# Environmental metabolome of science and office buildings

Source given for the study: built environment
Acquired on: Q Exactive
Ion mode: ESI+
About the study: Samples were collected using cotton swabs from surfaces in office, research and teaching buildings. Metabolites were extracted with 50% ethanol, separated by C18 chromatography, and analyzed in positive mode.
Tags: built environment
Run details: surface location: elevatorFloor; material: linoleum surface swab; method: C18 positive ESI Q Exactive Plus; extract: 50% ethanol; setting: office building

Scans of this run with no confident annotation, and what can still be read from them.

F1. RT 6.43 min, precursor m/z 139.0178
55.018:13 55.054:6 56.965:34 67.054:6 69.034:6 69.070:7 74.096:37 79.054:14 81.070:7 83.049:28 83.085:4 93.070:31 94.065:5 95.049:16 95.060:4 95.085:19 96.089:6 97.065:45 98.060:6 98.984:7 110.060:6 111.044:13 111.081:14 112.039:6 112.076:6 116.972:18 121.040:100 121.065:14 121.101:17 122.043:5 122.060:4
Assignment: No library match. No confident formula. By mass alone: 55.054 C4H7+.

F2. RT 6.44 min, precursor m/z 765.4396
55.054:2[C4H7+] 67.054:3[C5H7+] 79.054:2[C6H7+] 81.070:3[C6H9+] 83.086:3[C6H11+] 89.060:2[C4H9O2+] 93.070:2[C7H9+] 95.085:3[C7H11+] 97.101:6[C7H13+] 107.085:4[C8H11+] 109.101:3[C8H13+] 111.080:2[C7H11O+] 119.085:2[C9H11+] 121.101:2[C9H13+] 125.096:10[C8H13O+] 133.101:2[C10H13+] 135.080:2[C9H11O+] 153.091:2[C9H13O2+] 163.112:2[C11H15O+] 189.112:7[C9H17O4+] 195.099:2[C9H16NaO3+] 211.094:14[C9H16NaO4+] 227.128:16[C12H19O4+] 228.131:2 251.126:3[C12H20NaO4+] 293.210:2[C18H29O3+] 351.214:23[C18H32NaO5+] 352.217:3 421.218:3[C21H34NaO7+] 437.214:14[C21H34NaO8+] 438.217:2 477.249:1[C26H37O8+] 577.335:23 578.339:4 609.317:2 765.437:100[C39H66NaO13+ precursor]
Assignment: C39H66NaO13+; most likely C39H66O13 as [M+Na]+. No structure assigned.

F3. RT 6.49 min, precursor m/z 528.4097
57.070:18[C4H9+] 71.086:23[C5H11+] 73.065:6[C4H9O+] 85.101:24[C6H13+] 87.044:5[C4H7O2+] 89.060:100[C4H9O2+] 117.091:5[C6H13O2+] 133.086:52[C6H13O3+] 177.112:18[C8H17O4+] 229.216:7[C14H29O2+] 273.242:4[C16H33O3+] 371.227:7[C16H35O9+ (loss of C10H23N)] 511.384:12[C26H55O9+ (loss of NH3)]
Assignment: [M+NH4]+ of C26H54O9; probably CCCCCCCCCCOCCOCCOCCOCCOCCOCCOCCOCCO or a near isomer.
Candidates for C26H54O9 [M+NH4]+, with the chance of each: 0.71 CCCCCCCCCCOCCOCCOCCOCCOCCOCCOCCOCCO; 0.29 none of these

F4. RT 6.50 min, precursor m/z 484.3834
57.070:19[C4H9+] 71.086:24[C5H11+] 73.065:6[C4H9O+] 85.101:25[C6H13+] 89.060:100[C4H9O2+] 133.086:50[C6H13O3+] 177.112:17[C8H17O4+] 229.216:7[C14H29O2+] 273.242:5 327.201:10[C14H31O8+ (loss of C10H23N)] 467.357:17[C24H51O8+ (loss of NH3)]
Assignment: Tentatively CCCCCCCCCCOCCOCCOCCOCCOCCOCCOCCO or a related isomer (C24H50O8, [M+NH4]+). Likely class: Organooxygen compounds.
Candidates for C24H50O8 [M+NH4]+, with the chance of each: 0.68 CCCCCCCCCCOCCOCCOCCOCCOCCOCCOCCO; 0.32 none of these

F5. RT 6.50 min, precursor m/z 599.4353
57.070:20[C4H9+] 71.086:23[C5H11+] 73.065:9[C4H9O+] 85.101:25[C6H13+] 87.044:8[C4H7O2+] 89.060:100[C4H9O2+] 117.091:7[C6H13O2+] 133.086:43[C6H13O3+] 177.112:12[C8H17O4+]
Assignment: Tentatively CCCCCCCCCCOCCOCCOCCOCCOCCOCCOCCOCCOCCOCCO or a related isomer (C30H62O11, [M+H]+). Likely class: Organooxygen compounds.
Candidates for C30H62O11 [M+H]+, with the chance of each: 0.61 CCCCCCCCCCOCCOCCOCCOCCOCCOCCOCCOCCOCCOCCO; 0.03 CCCCCCC(CCC)OCCOCCOCCOCCOCCOCCOCCOCCOCCOCCO; 0.36 none of these

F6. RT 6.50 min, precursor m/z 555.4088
57.070:21[C4H9+] 71.086:23[C5H11+] 73.065:7[C4H9O+] 85.101:26[C6H13+] 87.044:6[C4H7O2+] 89.060:100[C4H9O2+] 117.091:6[C6H13O2+] 133.086:45[C6H13O3+] 177.112:13[C8H17O4+] 229.216:4[C14H29O2+]
Assignment: Tentatively CCCCCCCCCCOCCOCCOCCOCCOCCOCCOCCOCCOCCO or a related isomer (C28H58O10, [M+H]+). Likely class: Organooxygen compounds.
Candidates for C28H58O10 [M+H]+, with the chance of each: 0.52 CCCCCCCCCCOCCOCCOCCOCCOCCOCCOCCOCCOCCO; 0.06 CC(C)CCCCCCCOCCOCCOCCOCCOCCOCCOCCOCCOCCO; 0.42 none of these

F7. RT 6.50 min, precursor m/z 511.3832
57.070:20[C4H9+] 71.086:24[C5H11+] 73.065:7[C4H9O+] 85.101:26[C6H13+] 87.044:4[C4H7O2+] 89.060:100[C4H9O2+] 117.091:5[C6H13O2+] 133.086:44[C6H13O3+] 177.112:13[C8H17O4+] 229.216:4[C14H29O2+]
Assignment: Tentatively CCCCCCCCCCOCCOCCOCCOCCOCCOCCOCCOCCO or a related isomer (C26H54O9, [M+H]+). Likely class: Organooxygen compounds.
Candidates for C26H54O9 [M+H]+, with the chance of each: 0.62 CCCCCCCCCCOCCOCCOCCOCCOCCOCCOCCOCCO; 0.38 none of these

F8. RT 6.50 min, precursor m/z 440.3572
57.070:18[C4H9+] 71.086:23[C5H11+] 73.065:5[C4H9O+] 85.101:24[C6H13+] 89.060:100[C4H9O2+] 133.086:48[C6H13O3+] 177.112:16[C8H17O4+] 229.216:8[C14H29O2+] 283.175:15[C12H27O7+ (loss of C10H23N)] 423.331:25[C22H47O7+ (loss of NH3)]
Assignment: Tentatively CCCCCCCCCCOCCOCCOCCOCCOCCOCCO or a related isomer (C22H46O7, [M+NH4]+). Likely class: Organooxygen compounds.
Candidates for C22H46O7 [M+NH4]+, with the chance of each: 0.64 CCCCCCCCCCOCCOCCOCCOCCOCCOCCO; 0.06 CC(C)CCCCCCCOCCOCCOCCOCCOCCOCCO; 0.30 none of these

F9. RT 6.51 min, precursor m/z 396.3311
57.070:20[C4H9+] 71.086:24[C5H11+] 73.065:4[C4H9O+] 85.101:25[C6H13+] 89.060:100[C4H9O2+] 133.086:51[C6H13O3+] 177.112:11[C8H17O4+] 229.216:6 239.149:23[C10H23O6+ (loss of C10H23N)] 379.305:34[C20H43O6+ (loss of NH3)] 380.309:4
Assignment: Tentatively 2-[2-[2-[2-(2-decoxyethoxy)ethoxy]ethoxy]ethoxy]ethanol, CCCCCCCCCCOCCOCCOCCOCCOCCO or a related isomer (C20H42O6, [M+NH4]+). Likely class: Organooxygen compounds.
Candidates for C20H42O6 [M+NH4]+, with the chance of each: 0.53 2-[2-[2-[2-(2-decoxyethoxy)ethoxy]ethoxy]ethoxy]ethanol, CCCCCCCCCCOCCOCCOCCOCCOCCO; 0.06 CCCCC(C)CCCCOCCOCCOCCOCCOCCO; 0.05 CCCCCCC(C)CCOCCOCCOCCOCCOCCO; 0.04 CC(C)CCCCCCCOCCOCCOCCOCCOCCO; 0.04 CCCCCC(C)CCCOCCOCCOCCOCCOCCO; 0.28 none of these

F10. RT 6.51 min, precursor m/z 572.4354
57.070:18[C4H9+] 71.086:22[C5H11+] 73.065:7[C4H9O+] 85.101:25[C6H13+] 87.044:5[C4H7O2+] 89.060:100[C4H9O2+] 117.091:7[C6H13O2+] 133.086:49[C6H13O3+] 177.112:17[C8H17O4+] 221.138:4[C10H21O5+] 229.216:8[C14H29O2+] 273.242:5[C16H33O3+] 555.409:9[C28H59O10+ (loss of NH3)]
Assignment: Tentatively CCCCCCCCCCOCCOCCOCCOCCOCCOCCOCCOCCOCCO or a related isomer (C28H58O10, [M+NH4]+). Likely class: Organooxygen compounds.
Candidates for C28H58O10 [M+NH4]+, with the chance of each: 0.54 CCCCCCCCCCOCCOCCOCCOCCOCCOCCOCCOCCOCCO; 0.04 CC(C)CCCCCCCOCCOCCOCCOCCOCCOCCOCCOCCOCCO; 0.42 none of these

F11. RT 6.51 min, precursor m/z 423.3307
57.070:21[C4H9+] 71.086:25[C5H11+] 73.065:6[C4H9O+] 85.101:25[C6H13+] 89.060:100[C4H9O2+] 133.086:39[C6H13O3+] 177.112:10[C8H17O4+] 283.175:5[C12H27O7+ (loss of C10H20)]
Assignment: Tentatively CCCCCCCCCCOCCOCCOCCOCCOCCOCCO or a related isomer (C22H46O7, [M+H]+). Likely class: Organooxygen compounds.
Candidates for C22H46O7 [M+H]+, with the chance of each: 0.60 CCCCCCCCCCOCCOCCOCCOCCOCCOCCO; 0.40 none of these

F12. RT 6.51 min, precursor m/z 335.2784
57.070:22[C4H9+] 71.086:25[C5H11+] 85.101:25[C6H13+] 89.060:100 107.070:6[C4H11O3+] 133.086:34 151.096:4[C6H15O4+ (loss of C12H24O)] 177.112:7 195.123:23[C8H19O5+ (loss of C10H20)] 335.279:9[C18H39O5+ precursor]
Assignment: Tentatively 2-[2-[2-(2-decoxyethoxy)ethoxy]ethoxy]ethanol, CCCCCCCCCCOCCOCCOCCOCCO or a related isomer (C18H38O5, [M+H]+). Likely class: Organooxygen compounds.
Candidates for C18H38O5 [M+H]+, with the chance of each: 0.70 2-[2-[2-(2-decoxyethoxy)ethoxy]ethoxy]ethanol, CCCCCCCCCCOCCOCCOCCOCCO; 0.30 none of these

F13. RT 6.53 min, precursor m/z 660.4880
57.070:18[C4H9+] 71.086:21[C5H11+] 73.065:8[C4H9O+] 85.101:24[C6H13+] 87.044:8[C4H7O2+] 89.060:100[C4H9O2+] 117.091:8[C6H13O2+] 133.086:52[C6H13O3+] 141.164:4[C10H21+] 177.112:21[C8H17O4+] 221.138:4[C10H21O5+] 229.216:8[C14H29O2+] 273.242:6[C16H33O3+] 643.462:6[C32H67O12+ (loss of NH3)] 660.490:6[C32H70NO12+ precursor]
Assignment: Tentatively CCCCCCCCCCOCCOCCOCCOCCOCCOCCOCCOCCOCCOCCOCCO or a related isomer (C32H66O12, [M+NH4]+). Likely class: Organooxygen compounds.
Candidates for C32H66O12 [M+NH4]+, with the chance of each: 0.61 CCCCCCCCCCOCCOCCOCCOCCOCCOCCOCCOCCOCCOCCOCCO; 0.39 none of these

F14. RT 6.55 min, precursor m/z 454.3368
57.070:29[C4H9+] 59.049:20[C3H7O+] 71.086:30[C5H11+] 73.065:6[C4H9O+] 85.101:31[C6H13+] 87.044:16[C4H7O2+] 89.060:67[C4H9O2+] 99.117:4[C7H15+] 103.039:100[C4H7O3+] 103.075:27[C5H11O2+] 131.070:8[C6H11O3+] 133.086:22[C6H13O3+] 147.065:10[C6H11O4+] 147.101:21[C7H15O3+] 163.096:4[C7H15O4+] 165.112:4[C7H17O4+] 175.097:5[C8H15O4+] 177.112:11[C8H17O4+] 191.091:5[C8H15O5+] 229.216:14[C14H29O2+] 235.118:4[C10H19O6+] 269.159:4[C11H25O7+ (loss of C11H23NO)] 297.154:10[C12H25O8+ (loss of C10H23N)] 437.303:10
Assignment: Tentatively CCCCCCCCCCOCCOCCOCCOCCOCCOCC(=O)O or a related isomer (C22H44O8, [M+NH4]+). Likely class: Carboxylic acids and derivatives.
Candidates for C22H44O8 [M+NH4]+, with the chance of each: 0.56 CCCCCCCCCCOCCOCCOCCOCCOCCOCC(=O)O; 0.44 none of these

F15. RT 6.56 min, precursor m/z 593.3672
55.055:1[C4H7+] 59.049:1[C3H7O+] 67.054:3[C5H7+] 71.049:1[C4H7O+] 79.054:1[C6H7+] 81.070:2[C6H9+] 83.085:2[C6H11+] 89.060:1 93.070:2[C7H9+] 95.086:3[C7H11+] 97.101:3[C7H13+] 99.044:1[C5H7O2+] 105.070:1[C8H9+] 107.085:3[C8H11+] 109.065:1[C7H9O+] 109.101:4[C8H13+] 111.080:2[C7H11O+] 119.085:1[C9H11+] 123.042:2 123.080:1[C8H11O+] 125.096:4[C8H13O+] 127.112:1[C8H15O+] 133.101:1[C10H13+] 135.080:1[C9H11O+] 135.117:1[C10H15+] 155.106:1[C9H15O2+] 163.112:1[C11H15O+] 173.117:1[C9H17O3+] 189.112:4[C9H17O4+] 195.099:4 211.094:1 227.127:4[C12H19O4+] 405.224:5 421.218:7 534.371:4 593.369:100[C33H53O9+ precursor]
Assignment: Tentative composition C33H53O9+. The call may need more than this one scan.

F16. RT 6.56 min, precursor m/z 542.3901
57.070:30[C4H9+] 59.049:11[C3H7O+] 71.086:37[C5H11+] 73.065:7[C4H9O+] 83.085:6[C6H11+] 85.101:37[C6H13+] 87.044:18[C4H7O2+] 89.060:75[C4H9O2+] 97.101:5[C7H13+] 99.117:5[C7H15+] 103.039:100[C4H7O3+] 103.075:14[C5H11O2+] 117.091:8[C6H13O2+] 125.096:4[C8H13O+] 130.086:5 131.070:7[C6H11O3+] 133.086:37[C6H13O3+] 147.065:11[C6H11O4+] 147.101:6[C7H15O3+] 177.112:15[C8H17O4+] 185.190:4[C12H25O+] 191.091:7[C8H15O5+] 229.216:13[C14H29O2+] 235.117:6[C10H19O6+] 273.242:8[C16H33O3+] 385.206:7[C16H33O10+ (loss of C10H23N)] 525.370:5 542.397:4
Assignment: Tentatively CCCCCCCCCCOCCOCCOCCOCCOCCOCCOCCOCC(=O)O or a related isomer (C26H52O10, [M+NH4]+). Likely class: Carboxylic acids and derivatives.
Candidates for C26H52O10 [M+NH4]+, with the chance of each: 0.68 CCCCCCCCCCOCCOCCOCCOCCOCCOCCOCCOCC(=O)O; 0.32 none of these
